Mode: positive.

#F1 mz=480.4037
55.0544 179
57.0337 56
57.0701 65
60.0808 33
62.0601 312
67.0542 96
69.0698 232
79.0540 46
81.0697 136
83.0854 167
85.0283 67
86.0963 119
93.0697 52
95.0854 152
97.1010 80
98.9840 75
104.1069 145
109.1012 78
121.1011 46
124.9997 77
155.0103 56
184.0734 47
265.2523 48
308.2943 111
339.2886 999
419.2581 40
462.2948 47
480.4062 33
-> Tentative composition C29H54NO4+. This spectrum alone may not be enough to confirm it. Confidence 0.77. Observed at 7.7 min.
Peak assignments: m/z 55.0544 C4H7+; m/z 57.0337 C3H5O+; m/z 57.0701 C4H9+; m/z 62.0601 C2H8NO+; m/z 67.0542 C5H7+; m/z 69.0698 C5H9+; m/z 79.0540 C6H7+; m/z 81.0697 C6H9+; m/z 83.0854 C6H11+; m/z 85.0283 C4H5O2+; m/z 86.0963 C5H12N+; m/z 93.0697 C7H9+; m/z 95.0854 C7H11+; m/z 97.1010 C7H13+; m/z 104.1069 C5H14NO+; m/z 109.1012 C8H13+; m/z 121.1011 C9H13+; m/z 265.2523 C18H33O+; m/z 308.2943 C20H38NO+; m/z 339.2886 C21H39O3+; m/z 480.4062 C29H54NO4+ (precursor)

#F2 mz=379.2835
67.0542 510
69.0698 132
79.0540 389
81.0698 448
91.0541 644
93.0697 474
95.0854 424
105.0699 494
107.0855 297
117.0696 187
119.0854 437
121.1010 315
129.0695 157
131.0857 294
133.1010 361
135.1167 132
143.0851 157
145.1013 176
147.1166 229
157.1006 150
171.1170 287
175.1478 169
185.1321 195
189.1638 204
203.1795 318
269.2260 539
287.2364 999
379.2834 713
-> Ion C23H39O4+, likely [M+H]+ of C23H38O4; structure open. Likely class: Glycerolipids. Confidence 0.98. Observed at 8.3 min.
Peak assignments: m/z 67.0542 C5H7+; m/z 69.0698 C5H9+; m/z 79.0540 C6H7+; m/z 81.0698 C6H9+; m/z 91.0541 C7H7+; m/z 93.0697 C7H9+; m/z 95.0854 C7H11+; m/z 105.0699 C8H9+; m/z 107.0855 C8H11+; m/z 117.0696 C9H9+; m/z 119.0854 C9H11+; m/z 121.1010 C9H13+; m/z 129.0695 C10H9+; m/z 131.0857 C10H11+; m/z 133.1010 C10H13+; m/z 135.1167 C10H15+; m/z 143.0851 C11H11+; m/z 145.1013 C11H13+; m/z 147.1166 C11H15+; m/z 157.1006 C12H13+; m/z 171.1170 C13H15+; m/z 175.1478 C13H19+; m/z 185.1321 C14H17+; m/z 189.1638 C14H21+; m/z 203.1795 C15H23+; m/z 269.2260 C20H29+; m/z 287.2364 C20H31O+ (C3H8O3 lost); m/z 379.2834 C23H39O4+ (precursor)

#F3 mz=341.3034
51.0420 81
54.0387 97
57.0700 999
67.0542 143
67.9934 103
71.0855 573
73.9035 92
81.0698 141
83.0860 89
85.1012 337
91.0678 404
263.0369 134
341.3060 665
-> Tentative composition C21H41O3+. A better scan would help confirm this. Confidence 0.69. Observed at 8.1 min.
Peak assignments: m/z 57.0700 C4H9+; m/z 67.0542 C5H7+; m/z 71.0855 C5H11+; m/z 81.0698 C6H9+; m/z 83.0860 C6H11+; m/z 85.1012 C6H13+; m/z 341.3060 C21H41O3+ (precursor)

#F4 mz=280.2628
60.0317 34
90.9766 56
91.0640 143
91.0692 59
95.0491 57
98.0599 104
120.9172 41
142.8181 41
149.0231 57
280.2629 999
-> Tentative composition C18H34NO+. May be an in-source fragment. Observed at 8.1 min.

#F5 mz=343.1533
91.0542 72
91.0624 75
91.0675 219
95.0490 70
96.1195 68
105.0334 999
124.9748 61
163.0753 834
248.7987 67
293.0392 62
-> Tentatively Di(propylene glycol) dibenzoate, CC(COCC(C)OC(=O)c1ccccc1)OC(=O)c1ccccc1 (C20H22O5, [M+H]+). Confidence 0.51. Observed at 7.5 min.
Possible structures for C20H22O5 [M+H]+ (probability): Di(propylene glycol) dibenzoate, CC(COCC(C)OC(=O)c1ccccc1)OC(=O)c1ccccc1: 0.51; 2-(2-benzoyloxypropoxy)propyl benzoate, CC(COC(=O)c1ccccc1)OCC(C)OC(=O)c1ccccc1: 0.22; 3-(3-benzoyloxypropoxy)propyl benzoate, O=C(OCCCOCCCOC(=O)c1ccccc1)c1ccccc1: 0.12; 2-(1-benzoyloxypropan-2-yloxy)propyl benzoate, CC(COC(=O)c1ccccc1)OC(C)COC(=O)c1ccccc1: 0.06; something else: 0.09
Peak assignments: m/z 91.0542 C7H7+; m/z 95.0490 C6H7O+; m/z 105.0334 C7H5O+; m/z 163.0753 C10H11O2+

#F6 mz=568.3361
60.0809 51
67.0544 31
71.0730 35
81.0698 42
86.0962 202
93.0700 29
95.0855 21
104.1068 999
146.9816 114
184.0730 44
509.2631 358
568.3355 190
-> Tentatively the lipid LPC 20:3 (C28H52NO7P, [M+Na]+). Confidence 0.63. Observed at 7.6 min.
Peak assignments: m/z 60.0809 C3H10N+; m/z 81.0698 C6H9+; m/z 86.0962 C5H12N+; m/z 104.1068 C5H14NO+; m/z 146.9816 C2H5NaO4P+; m/z 509.2631 C25H43NaO7P+ (C3H9N lost); m/z 568.3355 C28H52NNaO7P+ (precursor)

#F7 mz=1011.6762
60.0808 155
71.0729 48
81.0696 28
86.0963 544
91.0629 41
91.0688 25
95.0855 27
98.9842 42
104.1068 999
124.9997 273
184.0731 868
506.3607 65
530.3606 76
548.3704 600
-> Low-mass fragments fit 104.1068 C5H14NO+, 86.0963 C5H12N+, 60.0808 C3H10N+. Formula: undetermined. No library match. Observed at 7.9 min.

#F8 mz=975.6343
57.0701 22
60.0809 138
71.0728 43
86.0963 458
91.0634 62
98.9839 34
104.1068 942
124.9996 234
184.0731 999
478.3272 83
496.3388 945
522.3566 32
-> Low-mass fragments fit 104.1068 C5H14NO+, 86.0963 C5H12N+, 60.0809 C3H10N+. Formula: undetermined. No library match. Observed at 7.6 min.

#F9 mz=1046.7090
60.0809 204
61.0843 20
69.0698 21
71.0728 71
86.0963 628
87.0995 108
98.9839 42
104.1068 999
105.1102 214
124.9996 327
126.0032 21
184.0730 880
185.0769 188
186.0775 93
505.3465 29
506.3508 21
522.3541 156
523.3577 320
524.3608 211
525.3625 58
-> Low-mass fragments fit 104.1068 C5H14NO+, 86.0963 C5H12N+, 60.0809 C3H10N+. Formula: undetermined. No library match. Observed at 7.7 min.

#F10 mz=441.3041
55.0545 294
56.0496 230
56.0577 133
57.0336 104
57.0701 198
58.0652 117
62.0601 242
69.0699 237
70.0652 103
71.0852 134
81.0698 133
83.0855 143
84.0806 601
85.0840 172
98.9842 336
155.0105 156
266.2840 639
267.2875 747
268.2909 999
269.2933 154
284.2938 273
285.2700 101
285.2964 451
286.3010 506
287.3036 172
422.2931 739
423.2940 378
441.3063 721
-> Mass differences fit H2O to 423.2940. Low-mass fragments fit 84.0806 C5H10N+, 83.0855 C6H11+, 81.0698 C6H9+, 71.0852 C5H11+, 70.0652 C4H8N+, 69.0699 C5H9+, 62.0601 C2H8NO+, 58.0652 C3H8N+, 57.0701 C4H9+, 57.0336 C3H5O+, 56.0496 C3H6N+, 55.0545 C4H7+. Formula: undetermined. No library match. Observed at 7.8 min.

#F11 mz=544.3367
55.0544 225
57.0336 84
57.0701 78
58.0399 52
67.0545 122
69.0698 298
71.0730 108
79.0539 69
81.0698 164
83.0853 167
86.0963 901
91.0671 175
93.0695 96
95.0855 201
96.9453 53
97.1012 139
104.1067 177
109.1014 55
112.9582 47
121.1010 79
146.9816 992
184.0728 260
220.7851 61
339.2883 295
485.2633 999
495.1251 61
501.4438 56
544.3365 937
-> Probably LPC 18:1, C26H52NO7P, as [M+Na]+. Confidence 0.88. Observed at 7.7 min.
Peak assignments: m/z 55.0544 C4H7+; m/z 57.0336 C3H5O+; m/z 57.0701 C4H9+; m/z 67.0545 C5H7+; m/z 69.0698 C5H9+; m/z 79.0539 C6H7+; m/z 81.0698 C6H9+; m/z 83.0853 C6H11+; m/z 86.0963 C5H12N+; m/z 93.0695 C7H9+; m/z 95.0855 C7H11+; m/z 97.1012 C7H13+; m/z 104.1067 C5H14NO+; m/z 109.1014 C8H13+; m/z 121.1010 C9H13+; m/z 146.9816 C2H5NaO4P+; m/z 339.2883 C21H39O3+; m/z 485.2633 C23H43NaO7P+ (C3H9N lost); m/z 544.3365 C26H52NNaO7P+ (precursor)

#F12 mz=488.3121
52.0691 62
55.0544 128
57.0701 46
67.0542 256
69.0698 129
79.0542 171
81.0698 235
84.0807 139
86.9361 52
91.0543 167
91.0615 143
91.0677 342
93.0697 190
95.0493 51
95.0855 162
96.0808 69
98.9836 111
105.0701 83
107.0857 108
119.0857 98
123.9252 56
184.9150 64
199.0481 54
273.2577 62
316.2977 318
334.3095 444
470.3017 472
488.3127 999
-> Ion C25H47NO6P+, likely [M+H]+ of C25H46NO6P; structure open. Confidence 0.82. Observed at 7.7 min.
Possible structures for C25H46NO6P [M+H]+ (probability): CCCCCC=CCC=CCC=CCC=CCCCCNCCOP(=O)(O)OCC(O)CO (in silico): 0.14; CCCCCC=CCC=CCCCCCCCCC#COCC(O)COP(=O)(O)OCCN: 0.06; something else: 0.80
Peak assignments: m/z 55.0544 C4H7+; m/z 57.0701 C4H9+; m/z 67.0542 C5H7+; m/z 69.0698 C5H9+; m/z 79.0542 C6H7+; m/z 81.0698 C6H9+; m/z 84.0807 C5H10N+; m/z 91.0543 C7H7+; m/z 93.0697 C7H9+; m/z 95.0493 C6H7O+; m/z 95.0855 C7H11+; m/z 96.0808 C6H10N+; m/z 98.9836 H4O4P+; m/z 105.0701 C8H9+; m/z 107.0857 C8H11+; m/z 119.0857 C9H11+; m/z 273.2577 C20H33+; m/z 334.3095 C22H40NO+; m/z 470.3017 C25H45NO5P+ (H2O lost); m/z 488.3127 C25H47NO6P+ (precursor)

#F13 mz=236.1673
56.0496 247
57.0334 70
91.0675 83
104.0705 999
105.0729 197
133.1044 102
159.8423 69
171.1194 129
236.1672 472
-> Formula candidates: C11H26NO2S+ (score 0.82, explains 84%). The first would be C11H25NO2S as [M+H]+. Assuming C11H26NO2S+: assigned ions: 171.1194 C10H19S+, 133.1044 C7H17S+, 104.0705 C4H10NO2+, 57.0334 C3H5O+, 56.0496 C3H6N+. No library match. Observed at 8.0 min.

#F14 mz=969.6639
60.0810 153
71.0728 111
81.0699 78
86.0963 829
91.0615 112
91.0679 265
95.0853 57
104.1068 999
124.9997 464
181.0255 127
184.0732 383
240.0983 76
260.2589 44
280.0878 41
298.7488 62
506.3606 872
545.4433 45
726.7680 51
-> Low-mass fragments fit 104.1068 C5H14NO+, 95.0853 C7H11+, 86.0963 C5H12N+, 81.0699 C6H9+, 60.0810 C3H10N+. Formula: undetermined. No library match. Observed at 7.9 min.

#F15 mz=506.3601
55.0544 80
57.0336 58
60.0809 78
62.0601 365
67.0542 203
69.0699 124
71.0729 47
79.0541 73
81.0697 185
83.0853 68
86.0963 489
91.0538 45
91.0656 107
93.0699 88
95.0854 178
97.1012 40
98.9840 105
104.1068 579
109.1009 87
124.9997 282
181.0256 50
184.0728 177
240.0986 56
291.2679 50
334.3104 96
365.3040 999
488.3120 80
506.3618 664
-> Tentative composition C26H53NO6P+. Another ion of the same compound would help confirm this. Confidence 0.85. Observed at 7.9 min.
Peak assignments: m/z 55.0544 C4H7+; m/z 57.0336 C3H5O+; m/z 60.0809 C3H10N+; m/z 62.0601 C2H8NO+; m/z 67.0542 C5H7+; m/z 69.0699 C5H9+; m/z 79.0541 C6H7+; m/z 81.0697 C6H9+; m/z 83.0853 C6H11+; m/z 86.0963 C5H12N+; m/z 91.0538 C7H7+; m/z 93.0699 C7H9+; m/z 95.0854 C7H11+; m/z 98.9840 H4O4P+; m/z 104.1068 C5H14NO+; m/z 109.1009 C8H13+; m/z 124.9997 C2H6O4P+; m/z 181.0256 C5H10O5P+; m/z 184.0728 C5H15NO4P+; m/z 240.0986 C8H19NO5P+; m/z 291.2679 C20H35O+; m/z 334.3104 C22H40NO+; m/z 365.3040 C23H41O3+; m/z 506.3618 C26H53NO6P+ (precursor)

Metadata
Organism or sample type: Mus musculus
Acquired on: Q Exactive
Preparation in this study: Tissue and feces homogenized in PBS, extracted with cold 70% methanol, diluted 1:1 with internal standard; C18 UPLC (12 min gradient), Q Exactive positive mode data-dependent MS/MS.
Genotype: wild type
Material: feces
Extract: 70% methanol
Data set: BAAT knockout mouse metabolome
Tags: Mouse, bile acid, BAAT
